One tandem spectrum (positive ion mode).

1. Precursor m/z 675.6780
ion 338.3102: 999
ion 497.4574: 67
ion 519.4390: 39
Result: Best ion formula, uncertain: C44H87N2O2+. Another ion of the same compound would help confirm this. Much of the strong signal is not assigned to this ion. tR 12.8 min.

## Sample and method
Source: Homo sapiens
Instrument: LTQ Orbitrap Velos
Material: cells
Strain: HEK293T-ACE2
Treatment: SARS-CoV-2 infection (USA-WA1/2020)
Title: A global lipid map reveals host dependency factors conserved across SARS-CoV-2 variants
